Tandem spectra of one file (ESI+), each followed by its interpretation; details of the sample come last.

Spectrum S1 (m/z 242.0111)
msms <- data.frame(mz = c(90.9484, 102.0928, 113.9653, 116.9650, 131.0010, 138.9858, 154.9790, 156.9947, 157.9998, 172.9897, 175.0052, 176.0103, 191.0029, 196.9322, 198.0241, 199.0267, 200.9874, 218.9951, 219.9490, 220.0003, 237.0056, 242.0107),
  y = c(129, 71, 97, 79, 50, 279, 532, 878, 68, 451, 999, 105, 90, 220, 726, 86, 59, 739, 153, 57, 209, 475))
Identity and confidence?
Probably not a sample metabolite as such: iron adduct ion, FeC8H12NO4+. Elutes at 51 s.

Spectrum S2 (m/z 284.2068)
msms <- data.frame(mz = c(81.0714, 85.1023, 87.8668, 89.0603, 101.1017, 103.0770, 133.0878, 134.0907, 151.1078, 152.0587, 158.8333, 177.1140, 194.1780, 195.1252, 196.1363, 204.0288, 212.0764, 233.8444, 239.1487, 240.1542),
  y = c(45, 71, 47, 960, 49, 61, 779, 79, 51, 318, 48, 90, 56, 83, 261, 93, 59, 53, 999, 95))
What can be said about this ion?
Tentative composition C12H30NO6+. Elutes at 51 s.
Assigned peaks: 81.0714 C6H9+; 85.1023 C6H13+ loss of C6H17NO6; 89.0603 C4H9O2+ loss of C8H21NO4; 103.0770 C5H11O2+ loss of C7H19NO4; 239.1487 C10H23O6+ loss of C2H7N
Possible structures for C12H26O6 [M+NH4]+ (probability): 3,6,9,12,15-Pentaoxaheptadecan-1-ol, CCOCCOCCOCCOCCOCCO (26%); something else (74%)

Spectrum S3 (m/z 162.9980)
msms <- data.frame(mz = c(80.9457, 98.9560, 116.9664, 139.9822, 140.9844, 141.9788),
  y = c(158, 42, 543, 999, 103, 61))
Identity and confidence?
Reads as inorganic or metal-containing ion. Elutes at 52 s.

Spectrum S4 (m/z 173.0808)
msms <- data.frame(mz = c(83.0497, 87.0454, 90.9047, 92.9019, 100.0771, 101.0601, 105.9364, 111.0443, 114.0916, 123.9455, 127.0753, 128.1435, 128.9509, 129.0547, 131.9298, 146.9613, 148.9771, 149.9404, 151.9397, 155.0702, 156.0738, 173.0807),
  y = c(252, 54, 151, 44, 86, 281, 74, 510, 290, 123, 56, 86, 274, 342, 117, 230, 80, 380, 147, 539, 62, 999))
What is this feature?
Tentative composition C8H13O4+. Possibly formed in the source. Elutes at 56 s.

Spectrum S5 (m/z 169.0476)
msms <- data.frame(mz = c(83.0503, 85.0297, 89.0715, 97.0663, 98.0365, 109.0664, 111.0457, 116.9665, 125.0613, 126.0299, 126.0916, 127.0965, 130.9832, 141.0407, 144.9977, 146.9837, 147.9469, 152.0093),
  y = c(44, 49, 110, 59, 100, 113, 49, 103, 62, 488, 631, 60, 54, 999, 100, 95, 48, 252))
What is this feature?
Tentative composition C6H10NaO4+. This scan alone may not settle the call. Elutes at 56 s.

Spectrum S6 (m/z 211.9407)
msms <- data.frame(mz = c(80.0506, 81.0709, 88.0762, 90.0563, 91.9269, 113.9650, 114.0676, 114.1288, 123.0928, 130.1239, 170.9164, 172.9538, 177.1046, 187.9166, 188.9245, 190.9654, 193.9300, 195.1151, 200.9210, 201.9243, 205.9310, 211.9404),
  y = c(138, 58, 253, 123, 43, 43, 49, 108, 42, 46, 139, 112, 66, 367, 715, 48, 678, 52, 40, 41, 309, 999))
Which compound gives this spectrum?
Reads as inorganic or metal-containing ion. This scan alone may not settle the call. Elutes at 58 s.

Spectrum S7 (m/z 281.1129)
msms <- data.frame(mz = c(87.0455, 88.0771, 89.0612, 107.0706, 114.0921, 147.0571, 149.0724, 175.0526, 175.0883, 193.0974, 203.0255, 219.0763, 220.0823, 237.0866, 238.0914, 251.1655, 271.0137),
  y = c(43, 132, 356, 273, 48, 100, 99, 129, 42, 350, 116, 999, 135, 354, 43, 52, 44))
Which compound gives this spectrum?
Tentative composition C13H17N2O5+. This scan alone may not settle the call. Elutes at 59 s.
Assigned peaks: 87.0455 C4H7O2+ loss of C9H10N2O3; 88.0771 C4H10NO+ loss of C9H7NO4; 89.0612 C4H9O2+ loss of C9H8N2O3; 107.0706 C4H11O3+ loss of C9H6N2O2; 114.0921 C6H12NO+ loss of C7H5NO4; 147.0571 C8H7N2O+ loss of C5H10O4; 149.0724 C8H9N2O+ loss of C5H8O4; 175.0883 C10H11N2O+ loss of C3H6O4; 193.0974 C10H13N2O2+ loss of C3H4O3; 219.0763 C11H11N2O3+ loss of C2H6O2; 237.0866 C11H13N2O4+ loss of C2H4O
Possible structures for C13H18N2O6 [M+H-H2O]+ (probability): Cc1ccc(NC(=O)OCCO)cc1NC(=O)OCCO (16%); something else (84%)

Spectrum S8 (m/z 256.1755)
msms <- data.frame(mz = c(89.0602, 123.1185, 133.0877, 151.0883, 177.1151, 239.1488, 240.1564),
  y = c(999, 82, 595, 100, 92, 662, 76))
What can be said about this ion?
[M+NH4]+ of C10H22O6, probably pentaethylene glycol, OCCOCCOCCOCCOCCO. Likely class: Organooxygen compounds. Elutes at 62 s.
Assigned peaks: 89.0602 C4H9O2+ (*CCOCCO); 123.1185 C9H15+ loss of CH11NO6; 239.1488 C10H23O6+ loss of NH3
Possible structures for C10H22O6 [M+NH4]+ (probability): pentaethylene glycol, OCCOCCOCCOCCOCCO (89%); something else (11%)

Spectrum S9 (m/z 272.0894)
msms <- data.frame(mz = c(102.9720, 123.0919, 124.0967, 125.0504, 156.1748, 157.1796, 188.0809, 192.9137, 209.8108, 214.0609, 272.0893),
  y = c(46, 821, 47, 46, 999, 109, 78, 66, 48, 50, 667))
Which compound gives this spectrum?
The ion is C13H15NNaO4+. This ion alone may not settle the call. Some main peaks are unassigned, so the spectrum may be mixed. Elutes at 63 s.

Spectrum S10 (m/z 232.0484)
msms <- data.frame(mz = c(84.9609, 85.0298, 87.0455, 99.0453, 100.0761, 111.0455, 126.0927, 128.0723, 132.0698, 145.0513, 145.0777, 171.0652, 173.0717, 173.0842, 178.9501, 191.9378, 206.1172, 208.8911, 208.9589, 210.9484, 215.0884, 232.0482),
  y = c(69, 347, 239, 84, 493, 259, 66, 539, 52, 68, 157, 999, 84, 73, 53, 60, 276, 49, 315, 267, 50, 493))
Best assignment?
Small ions: 128.0723 C6H10NO2+, 111.0455 C6H7O2+, 99.0453 C5H7O2+, 87.0455 C4H7O2+, 85.0298 C4H5O2+. No confident formula. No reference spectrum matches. Elutes at 63 s.

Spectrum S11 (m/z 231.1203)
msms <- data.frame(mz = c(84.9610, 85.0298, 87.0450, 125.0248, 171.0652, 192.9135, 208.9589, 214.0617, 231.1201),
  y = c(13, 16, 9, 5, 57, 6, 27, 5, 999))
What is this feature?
Tentative composition C9H20NaO5+. This scan alone may not settle the call. Elutes at 64 s.

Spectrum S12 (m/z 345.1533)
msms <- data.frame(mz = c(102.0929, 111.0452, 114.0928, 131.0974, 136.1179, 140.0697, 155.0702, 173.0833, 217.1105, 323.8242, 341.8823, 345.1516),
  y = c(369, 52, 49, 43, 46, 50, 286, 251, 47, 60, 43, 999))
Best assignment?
Tentative composition C14H26NaO8+. This ion alone may not settle the call. Elutes at 64 s.

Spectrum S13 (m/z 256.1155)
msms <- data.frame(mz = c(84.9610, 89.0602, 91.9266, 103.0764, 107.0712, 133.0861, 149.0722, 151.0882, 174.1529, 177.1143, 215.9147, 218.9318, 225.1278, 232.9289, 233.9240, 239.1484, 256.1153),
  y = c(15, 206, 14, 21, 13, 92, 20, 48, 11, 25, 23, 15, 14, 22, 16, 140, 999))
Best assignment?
Ion C10H19NNaO5+, likely [M+Na]+ of C10H19NO5; structure open. This scan alone may not settle the call. Elutes at 65 s.
Assigned peaks: 89.0602 C4H9O2+ loss of C6H10NNaO3; 103.0764 C5H11O2+ loss of C5H8NNaO3; 107.0712 C4H11O3+ loss of C6H8NNaO2; 177.1143 C8H17O4+ loss of C2H2NNaO; 256.1153 C10H19NNaO5+ (precursor)

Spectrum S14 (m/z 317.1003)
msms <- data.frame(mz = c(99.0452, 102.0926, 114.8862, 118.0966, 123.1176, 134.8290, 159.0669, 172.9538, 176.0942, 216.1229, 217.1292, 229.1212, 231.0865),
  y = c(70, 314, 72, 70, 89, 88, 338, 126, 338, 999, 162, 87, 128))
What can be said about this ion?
Small ions: 123.1176 C9H15+, 118.0966 C4H12N3O+. No confident formula. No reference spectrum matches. Elutes at 67 s.

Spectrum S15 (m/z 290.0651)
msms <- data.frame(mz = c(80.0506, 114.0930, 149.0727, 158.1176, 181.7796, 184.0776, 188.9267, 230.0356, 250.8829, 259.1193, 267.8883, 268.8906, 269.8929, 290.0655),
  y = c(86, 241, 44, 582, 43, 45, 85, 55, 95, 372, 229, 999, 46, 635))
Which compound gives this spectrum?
Small ions: 80.0506 C5H6N+. No confident formula. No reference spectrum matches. Elutes at 67 s.

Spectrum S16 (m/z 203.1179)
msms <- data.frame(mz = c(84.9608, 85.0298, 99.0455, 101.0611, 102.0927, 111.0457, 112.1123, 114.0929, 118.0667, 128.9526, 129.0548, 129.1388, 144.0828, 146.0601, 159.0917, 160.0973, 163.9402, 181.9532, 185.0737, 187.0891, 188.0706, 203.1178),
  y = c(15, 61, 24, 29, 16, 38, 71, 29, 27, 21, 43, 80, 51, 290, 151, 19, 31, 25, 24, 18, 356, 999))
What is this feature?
The ion is C12H15N2O+. This scan alone may not settle the call. Elutes at 67 s.

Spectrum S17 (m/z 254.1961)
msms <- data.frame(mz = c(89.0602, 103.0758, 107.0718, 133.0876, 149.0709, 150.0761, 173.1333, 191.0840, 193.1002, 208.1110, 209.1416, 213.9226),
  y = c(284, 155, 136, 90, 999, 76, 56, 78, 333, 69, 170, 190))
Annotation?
Tentative composition C11H28NO5+. This scan alone may not settle the call. Some main peaks are unassigned, so the spectrum may be mixed. Elutes at 68 s.

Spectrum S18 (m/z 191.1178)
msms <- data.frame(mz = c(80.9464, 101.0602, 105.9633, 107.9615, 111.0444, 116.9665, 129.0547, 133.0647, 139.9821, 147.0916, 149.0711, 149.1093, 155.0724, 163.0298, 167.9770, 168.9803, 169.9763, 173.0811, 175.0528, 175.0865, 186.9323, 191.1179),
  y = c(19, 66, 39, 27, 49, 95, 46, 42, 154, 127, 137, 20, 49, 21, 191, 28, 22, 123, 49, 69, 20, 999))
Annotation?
Tentative composition C11H15N2O+. This scan alone may not settle the call. Elutes at 68 s.

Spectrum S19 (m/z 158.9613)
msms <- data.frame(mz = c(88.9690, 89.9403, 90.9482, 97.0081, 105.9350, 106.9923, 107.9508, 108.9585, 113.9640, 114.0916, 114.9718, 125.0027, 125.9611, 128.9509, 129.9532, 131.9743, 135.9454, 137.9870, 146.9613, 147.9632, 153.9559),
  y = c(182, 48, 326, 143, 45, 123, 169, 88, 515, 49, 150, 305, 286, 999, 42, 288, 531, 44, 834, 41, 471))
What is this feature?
Reads as inorganic or metal-containing ion. Elutes at 69 s.

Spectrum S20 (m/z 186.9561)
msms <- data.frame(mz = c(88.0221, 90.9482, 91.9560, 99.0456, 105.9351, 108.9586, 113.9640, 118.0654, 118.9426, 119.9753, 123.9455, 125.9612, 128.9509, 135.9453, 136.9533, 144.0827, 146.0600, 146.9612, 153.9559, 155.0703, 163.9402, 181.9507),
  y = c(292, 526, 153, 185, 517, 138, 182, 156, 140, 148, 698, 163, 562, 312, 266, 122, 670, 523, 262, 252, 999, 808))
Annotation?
Reads as inorganic or metal-containing ion. Elutes at 69 s.

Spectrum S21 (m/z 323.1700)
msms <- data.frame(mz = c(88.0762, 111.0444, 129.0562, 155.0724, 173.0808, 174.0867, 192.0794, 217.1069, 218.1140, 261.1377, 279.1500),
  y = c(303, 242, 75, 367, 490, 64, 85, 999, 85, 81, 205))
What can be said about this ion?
[M+H]+ of C14H26O8; best candidate, uncertain: bis[2-(2-hydroxyethoxy)ethyl] hexanedioate, O=C(CCCCC(=O)OCCOCCO)OCCOCCO. Elutes at 70 s.
Assigned peaks: 111.0444 C6H7O2+; 129.0562 C6H9O3+ loss of C8H18O5; 217.1069 C10H17O5+ loss of C4H10O3
Possible structures for C14H26O8 [M+H]+ (probability): bis[2-(2-hydroxyethoxy)ethyl] hexanedioate, O=C(CCCCC(=O)OCCOCCO)OCCOCCO (64%); something else (36%)

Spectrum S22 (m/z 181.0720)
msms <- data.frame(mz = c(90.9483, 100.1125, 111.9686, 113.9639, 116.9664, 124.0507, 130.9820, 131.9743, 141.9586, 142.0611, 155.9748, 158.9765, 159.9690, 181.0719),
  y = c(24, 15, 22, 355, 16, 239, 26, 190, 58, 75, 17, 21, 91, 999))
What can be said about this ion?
The ion is C7H9N4O2+. Elutes at 70 s.

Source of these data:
Sample origin: Homo sapiens
Instrument: Q Exactive
Study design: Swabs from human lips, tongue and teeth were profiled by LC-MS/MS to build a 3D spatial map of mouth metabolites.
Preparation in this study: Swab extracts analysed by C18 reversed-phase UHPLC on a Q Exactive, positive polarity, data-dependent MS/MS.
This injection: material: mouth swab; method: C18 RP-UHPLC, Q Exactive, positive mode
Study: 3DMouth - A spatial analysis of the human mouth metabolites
Tags: Human, Swab, Mouth, Teeth
